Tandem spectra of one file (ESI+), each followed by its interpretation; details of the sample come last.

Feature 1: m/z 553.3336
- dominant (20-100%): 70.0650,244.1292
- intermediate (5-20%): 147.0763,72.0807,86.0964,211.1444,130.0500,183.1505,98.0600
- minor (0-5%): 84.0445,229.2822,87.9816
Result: Tentatively CC(C)CC(N)C(=O)N1CCCC1C(=O)NC(C(=O)N1CCCC1C(=O)NC(CCC(N)=O)C(=O)O)C(C)C or a related isomer (C26H44N6O7, [M+H]+). Retention time: 408 s. Collision energy 50.
Annotated peaks: m/z 70.0650 C4H8N+; m/z 72.0807 C4H10N+; m/z 86.0964 C5H12N+; m/z 98.0600 C5H8NO+; m/z 130.0500 C5H8NO3+; m/z 147.0763 C5H11N2O3+; m/z 211.1444 C11H19N2O2+; m/z 244.1292 C10H18N3O4+
Ranked candidates for C26H44N6O7 [M+H]+: CC(C)CC(N)C(=O)N1CCCC1C(=O)NC(C(=O)N1CCCC1C(=O)NC(CCC(N)=O)C(=O)O)C(C)C: 0.53; other: 0.47

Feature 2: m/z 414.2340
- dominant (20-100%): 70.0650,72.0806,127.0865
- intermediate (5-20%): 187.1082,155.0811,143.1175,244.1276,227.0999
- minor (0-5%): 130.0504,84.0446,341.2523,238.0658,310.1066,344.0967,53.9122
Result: Low-mass fragments fit 155.0811 C7H11N2O2+, 143.1175 C7H15N2O+, 127.0865 C6H11N2O+, 72.0806 C4H10N+, 70.0650 C4H8N+. Commonly read as 70.0650 (proline immonium), though other structures fit. Retention time: 408 s. Collision energy 50.

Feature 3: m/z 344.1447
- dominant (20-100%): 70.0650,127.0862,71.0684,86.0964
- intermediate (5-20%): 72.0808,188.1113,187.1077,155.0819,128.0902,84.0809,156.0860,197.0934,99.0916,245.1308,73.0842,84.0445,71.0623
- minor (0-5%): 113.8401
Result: Likely formula C14H21N3O7 ([M+H]+, ion C14H22N3O7+). The spectrum may be mixed. Retention time: 408 s. Collision energy 50.
Annotated peaks: m/z 70.0650 C4H8N+; m/z 72.0808 C4H10N+; m/z 84.0445 C4H6NO+; m/z 84.0809 C5H10N+; m/z 86.0964 C5H12N+; m/z 99.0916 C5H11N2+; m/z 127.0862 C6H11N2O+; m/z 155.0819 C7H11N2O2+; m/z 187.1077 C8H15N2O3+

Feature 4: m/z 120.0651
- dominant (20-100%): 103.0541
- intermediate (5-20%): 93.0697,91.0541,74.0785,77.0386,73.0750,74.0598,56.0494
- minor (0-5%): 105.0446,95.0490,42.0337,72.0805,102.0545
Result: The ion is C4H10NO3+. The spectrum may be mixed. Retention time: 409 s. Collision energy 50.

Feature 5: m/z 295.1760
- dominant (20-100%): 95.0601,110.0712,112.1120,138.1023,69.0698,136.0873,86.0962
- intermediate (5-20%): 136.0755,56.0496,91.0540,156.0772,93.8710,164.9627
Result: Likely formula C14H22N4O3 ([M+H]+, ion C14H23N4O3+). Class: Carboxylic acids and derivatives. Retention time: 409 s. Collision energy 50.
Annotated peaks: m/z 56.0496 C3H6N+; m/z 69.0698 C5H9+; m/z 86.0962 C5H12N+; m/z 91.0540 C7H7+; m/z 95.0601 C5H7N2+; m/z 110.0712 C5H8N3+; m/z 112.1120 C7H14N+; m/z 136.0755 C8H10NO+; m/z 136.0873 C7H10N3+; m/z 138.1023 C7H12N3+; m/z 156.0772 C6H10N3O2+

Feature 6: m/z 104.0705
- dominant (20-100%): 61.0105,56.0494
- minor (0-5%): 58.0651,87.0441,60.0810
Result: Likely formula C4H9NO2 ([M+H]+, ion C4H10NO2+). Some main peaks are unassigned, so the spectrum may be mixed. Retention time: 409 s. Collision energy 50.

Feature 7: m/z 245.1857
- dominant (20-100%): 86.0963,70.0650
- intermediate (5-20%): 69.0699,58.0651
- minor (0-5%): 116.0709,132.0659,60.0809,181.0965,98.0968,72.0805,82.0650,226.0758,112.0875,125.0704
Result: Tentatively H-Leu-Ile-OH, CCC(C)C(NC(=O)C(N)CC(C)C)C(=O)O or a related isomer (C12H24N2O3, [M+H]+). Class: Carboxylic acids and derivatives. Retention time: 410 s. Collision energy 50.
Annotated peaks: m/z 58.0651 C3H8N+; m/z 69.0699 C5H9+; m/z 70.0650 C4H8N+; m/z 86.0963 C5H12N+; m/z 116.0709 C5H10NO2+

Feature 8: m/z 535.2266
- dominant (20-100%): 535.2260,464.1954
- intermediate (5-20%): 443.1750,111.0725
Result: The ion is C22H36KN6O7+. This ion alone may not settle the call. Retention time: 410 s. Collision energy 50.

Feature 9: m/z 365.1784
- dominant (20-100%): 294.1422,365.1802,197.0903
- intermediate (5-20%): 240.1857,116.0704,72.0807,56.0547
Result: Likely formula C15H26N4O5 ([M+Na]+, ion C15H26N4NaO5+). Class: Polypeptides. This scan alone may not settle the call. Retention time: 410 s. Collision energy 50.
Annotated peaks: m/z 72.0807 C4H10N+; m/z 116.0704 C5H10NO2+; m/z 197.0903 C7H14N2NaO3+; m/z 294.1422 C12H21N3NaO4+ (C3H5NO lost); m/z 365.1802 C15H26N4NaO5+ precursor
Ranked candidates for C15H26N4O5 [M+Na]+: CC(NC(=O)C1CCCN1C(=O)CNC(=O)C(N)C(C)C)C(=O)O (in silico): 0.20; other: 0.80

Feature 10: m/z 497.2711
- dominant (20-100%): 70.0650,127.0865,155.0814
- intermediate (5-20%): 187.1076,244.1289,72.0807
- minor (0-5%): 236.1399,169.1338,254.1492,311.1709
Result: Tentatively CC(NC(=O)C1CCCN1C(=O)CNC(=O)C(NC(=O)C1CCCN1C(=O)CN)C(C)C)C(=O)O or a related isomer (C22H36N6O7, [M+H]+). Class: Polypeptides. Retention time: 411 s. Collision energy 50.
Annotated peaks: m/z 70.0650 C4H8N+; m/z 72.0807 C4H10N+; m/z 127.0865 C6H11N2O+; m/z 155.0814 C7H11N2O2+; m/z 187.1076 C8H15N2O3+; m/z 236.1399 C12H18N3O2+; m/z 244.1289 C10H18N3O4+
Ranked candidates for C22H36N6O7 [M+H]+: CC(NC(=O)C1CCCN1C(=O)CNC(=O)C(NC(=O)C1CCCN1C(=O)CN)C(C)C)C(=O)O: 0.55; other: 0.45

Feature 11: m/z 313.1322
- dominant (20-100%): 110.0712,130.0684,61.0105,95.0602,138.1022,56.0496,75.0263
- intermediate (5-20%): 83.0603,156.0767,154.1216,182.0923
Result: Tentative composition C13H21N4O3S+. Retention time: 411 s. Collision energy 50.
Annotated peaks: m/z 56.0496 C3H6N+; m/z 61.0105 C2H5S+; m/z 75.0263 C3H7S+; m/z 83.0603 C4H7N2+; m/z 95.0602 C5H7N2+; m/z 110.0712 C5H8N3+; m/z 130.0684 C6H12NS+; m/z 138.1022 C7H12N3+; m/z 154.1216 C9H16NO+; m/z 156.0767 C6H10N3O2+; m/z 182.0923 C8H12N3O2+

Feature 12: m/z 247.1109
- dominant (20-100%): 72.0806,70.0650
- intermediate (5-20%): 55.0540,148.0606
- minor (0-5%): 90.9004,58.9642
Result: Tentatively Prolyl-Methionine, CSCCC(NC(=O)C1CCCN1)C(=O)O or a related isomer (C10H18N2O3S, [M+H]+). Class: Carboxylic acids and derivatives. Retention time: 411 s. Collision energy 50.
Annotated peaks: m/z 55.0540 C4H7+; m/z 70.0650 C4H8N+; m/z 72.0806 C4H10N+
Ranked candidates for C10H18N2O3S [M+H]+: Prolyl-Methionine, CSCCC(NC(=O)C1CCCN1)C(=O)O: 0.70; other: 0.30

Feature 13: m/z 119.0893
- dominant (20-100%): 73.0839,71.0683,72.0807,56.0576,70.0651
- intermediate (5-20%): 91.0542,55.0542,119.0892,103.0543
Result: The ion is C5H12NO2+. What was isolated is the M+1 isotope of that ion. Retention time: 412 s. Collision energy 50.

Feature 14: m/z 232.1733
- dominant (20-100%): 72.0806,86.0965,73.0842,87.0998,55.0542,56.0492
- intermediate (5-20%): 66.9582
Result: Tentatively ValylIsoleucine, CCC(C)C(NC(=O)C(N)C(C)C)C(=O)O or a related isomer (C11H22N2O3, [M+H]+). Class: Carboxylic acids and derivatives. What was isolated is the M+1 isotope of that ion. Retention time: 412 s. Collision energy 50.

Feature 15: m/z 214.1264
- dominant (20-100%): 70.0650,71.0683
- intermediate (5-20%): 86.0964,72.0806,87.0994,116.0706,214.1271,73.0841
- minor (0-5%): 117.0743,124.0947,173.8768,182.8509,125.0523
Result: Tentatively Pro-Pro, O=C(O)C1CCCN1C(=O)C1CCCN1 or a related isomer (C10H16N2O3, [M+H]+). Class: Carboxylic acids and derivatives. What was isolated is the M+1 isotope of that ion. Retention time: 412 s. Collision energy 50.

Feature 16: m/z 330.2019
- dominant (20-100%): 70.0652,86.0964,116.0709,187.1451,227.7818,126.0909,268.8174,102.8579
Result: Tentatively Ile-Thr-Pro, CCC(C)C(N)C(=O)NC(C(=O)N1CCCC1C(=O)O)C(C)O or a related isomer (C15H27N3O5, [M+H]+). Class: Carboxylic acids and derivatives. Retention time: 413 s. Collision energy 50.
Annotated peaks: m/z 70.0652 C4H8N+; m/z 86.0964 C5H12N+; m/z 116.0709 C5H10NO2+; m/z 126.0909 C7H12NO+
Ranked candidates for C15H27N3O5 [M+H]+: Ile-Thr-Pro, CCC(C)C(N)C(=O)NC(C(=O)N1CCCC1C(=O)O)C(C)O: 0.06; Leu-Thr-Pro, CC(C)CC(N)C(=O)NC(C(=O)N1CCCC1C(=O)O)C(C)O: 0.04; other: 0.90

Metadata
Organism: Escherichia coli
MS platform: Thermo Orbitrap Exploris 240
Sample metadata: material: culture supernatant; time: 4 h; strain: clinical isolate; dose: 4x MIC
Study: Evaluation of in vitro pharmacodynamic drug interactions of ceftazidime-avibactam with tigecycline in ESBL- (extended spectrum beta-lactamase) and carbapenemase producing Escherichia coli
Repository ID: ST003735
